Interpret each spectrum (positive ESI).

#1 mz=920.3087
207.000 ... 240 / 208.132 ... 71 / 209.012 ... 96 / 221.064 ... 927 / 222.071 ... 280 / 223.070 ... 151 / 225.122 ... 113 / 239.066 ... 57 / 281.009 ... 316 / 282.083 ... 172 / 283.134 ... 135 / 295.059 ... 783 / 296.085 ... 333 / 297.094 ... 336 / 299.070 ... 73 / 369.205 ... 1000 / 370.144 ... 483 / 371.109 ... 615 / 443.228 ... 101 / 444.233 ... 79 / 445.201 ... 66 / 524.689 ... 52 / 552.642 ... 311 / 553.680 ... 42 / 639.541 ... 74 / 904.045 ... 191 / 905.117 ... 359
Likely siloxane background ion. This scan alone may not settle the call. Retention time: 68.4 min.

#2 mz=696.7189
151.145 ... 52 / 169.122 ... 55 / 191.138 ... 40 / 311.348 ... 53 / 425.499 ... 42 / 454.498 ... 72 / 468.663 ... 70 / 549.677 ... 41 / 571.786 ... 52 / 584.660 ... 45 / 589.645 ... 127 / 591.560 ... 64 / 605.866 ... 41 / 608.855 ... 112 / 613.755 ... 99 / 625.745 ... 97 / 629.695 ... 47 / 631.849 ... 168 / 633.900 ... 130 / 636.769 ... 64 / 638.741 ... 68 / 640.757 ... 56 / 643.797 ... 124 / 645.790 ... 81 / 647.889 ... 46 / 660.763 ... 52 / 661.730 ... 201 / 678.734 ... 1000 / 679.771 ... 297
Likely inorganic or metal-containing ion. Retention time: 68.8 min.

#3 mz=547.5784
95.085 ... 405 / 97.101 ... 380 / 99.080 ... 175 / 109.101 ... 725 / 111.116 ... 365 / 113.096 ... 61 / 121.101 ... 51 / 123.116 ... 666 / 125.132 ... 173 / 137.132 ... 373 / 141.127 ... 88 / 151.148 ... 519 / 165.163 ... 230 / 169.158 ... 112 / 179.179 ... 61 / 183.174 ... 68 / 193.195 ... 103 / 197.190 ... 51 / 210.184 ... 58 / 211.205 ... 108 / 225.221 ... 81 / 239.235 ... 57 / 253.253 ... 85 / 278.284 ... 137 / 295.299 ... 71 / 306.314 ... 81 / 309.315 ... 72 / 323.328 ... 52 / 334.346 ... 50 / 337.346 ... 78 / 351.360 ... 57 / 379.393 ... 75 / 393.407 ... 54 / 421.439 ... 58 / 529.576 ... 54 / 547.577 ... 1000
Best ion formula, uncertain: C38H75O+. Retention time: 68.6 min.
Assigned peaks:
95.085 C7H11+
97.101 C7H13+
99.080 C6H11O+
109.101 C8H13+
111.116 C8H15+
113.096 C7H13O+
121.101 C9H13+
123.116 C9H15+
125.132 C9H17+
137.132 C10H17+
141.127 C9H17O+
151.148 C11H19+
165.163 C12H21+
169.158 C11H21O+
179.179 C13H23+
183.174 C12H23O+
193.195 C14H25+
197.190 C13H25O+
211.205 C14H27O+
225.221 C15H29O+
295.299 C20H39O+
309.315 C21H41O+
337.346 C23H45O+
351.360 C24H47O+
379.393 C26H51O+
393.407 C27H53O+
421.439 C29H57O+
547.577 C38H75O+ (precursor)

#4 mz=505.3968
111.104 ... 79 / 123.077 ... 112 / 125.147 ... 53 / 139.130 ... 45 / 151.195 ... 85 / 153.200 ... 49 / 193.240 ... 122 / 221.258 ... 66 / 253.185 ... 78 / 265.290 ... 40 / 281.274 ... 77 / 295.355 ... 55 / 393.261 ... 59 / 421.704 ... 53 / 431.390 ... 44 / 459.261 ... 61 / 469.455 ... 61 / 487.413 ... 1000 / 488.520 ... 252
Best ion formula, uncertain: C30H53N2O4+. This scan alone may not settle the call. Retention time: 68.9 min.

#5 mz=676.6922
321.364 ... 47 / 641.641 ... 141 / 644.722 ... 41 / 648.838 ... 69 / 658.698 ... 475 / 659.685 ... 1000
Best ion formula, uncertain: C45H90NO2+. Some main peaks are unassigned, so the spectrum may be mixed. Retention time: 68.7 min.

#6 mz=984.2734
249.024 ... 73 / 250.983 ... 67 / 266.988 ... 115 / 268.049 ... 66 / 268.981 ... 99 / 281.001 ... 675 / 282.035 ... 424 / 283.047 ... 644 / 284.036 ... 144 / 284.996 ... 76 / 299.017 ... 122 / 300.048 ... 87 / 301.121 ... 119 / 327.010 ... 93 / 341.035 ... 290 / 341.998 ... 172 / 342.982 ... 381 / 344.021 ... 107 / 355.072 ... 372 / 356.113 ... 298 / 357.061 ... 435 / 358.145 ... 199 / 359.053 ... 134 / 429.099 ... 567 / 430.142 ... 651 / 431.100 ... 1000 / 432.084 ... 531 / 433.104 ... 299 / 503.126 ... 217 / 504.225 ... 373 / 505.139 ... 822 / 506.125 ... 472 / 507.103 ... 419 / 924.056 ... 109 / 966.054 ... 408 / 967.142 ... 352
Likely siloxane background ion. This scan alone may not settle the call. Retention time: 68.4 min.

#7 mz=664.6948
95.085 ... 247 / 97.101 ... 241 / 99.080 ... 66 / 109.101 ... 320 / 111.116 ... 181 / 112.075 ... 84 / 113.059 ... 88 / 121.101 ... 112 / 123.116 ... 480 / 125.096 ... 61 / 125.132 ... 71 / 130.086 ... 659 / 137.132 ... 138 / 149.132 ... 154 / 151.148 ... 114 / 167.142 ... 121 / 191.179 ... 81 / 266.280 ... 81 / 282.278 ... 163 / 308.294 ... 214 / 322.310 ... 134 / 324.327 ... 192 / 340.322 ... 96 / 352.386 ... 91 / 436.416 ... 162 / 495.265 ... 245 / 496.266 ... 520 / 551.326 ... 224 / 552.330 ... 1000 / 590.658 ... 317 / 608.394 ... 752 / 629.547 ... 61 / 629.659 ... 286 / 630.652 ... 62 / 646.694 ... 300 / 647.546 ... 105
Best ion formula, uncertain: C44H90NO2+. This scan alone may not settle the call. Retention time: 68.8 min.
Assigned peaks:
95.085 C7H11+
97.101 C7H13+
99.080 C6H11O+
109.101 C8H13+
111.116 C8H15+
112.075 C6H10NO+
113.059 C6H9O2+
121.101 C9H13+
123.116 C9H15+
125.096 C8H13O+
125.132 C9H17+
130.086 C6H12NO2+
137.132 C10H17+
149.132 C11H17+
151.148 C11H19+
167.142 C11H19O+
191.179 C14H23+
282.278 C18H36NO+
308.294 C20H38NO+
322.310 C21H40NO+
590.658 C41H84N+
629.659 C44H85O+
630.652 C43H84NO+

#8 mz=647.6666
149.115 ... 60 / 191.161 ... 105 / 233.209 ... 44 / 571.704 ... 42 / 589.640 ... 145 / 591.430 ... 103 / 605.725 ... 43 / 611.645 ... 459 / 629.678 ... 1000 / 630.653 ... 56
Best ion formula, uncertain: C44H87O2+. This scan alone may not settle the call. Some main peaks are unassigned, so the spectrum may be mixed. Retention time: 68.8 min.

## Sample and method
Source: Homo sapiens
Acquired on: LTQ Orbitrap Velos
Sample: extract: MPLEx chloroform phase (lipids); time: 24 h; material: primary human microvascular endothelial cells; method: lipidomics, positive mode, HSS T3 column, LTQ Orbitrap Velos; treatment: icMERS-CoV infection
Title: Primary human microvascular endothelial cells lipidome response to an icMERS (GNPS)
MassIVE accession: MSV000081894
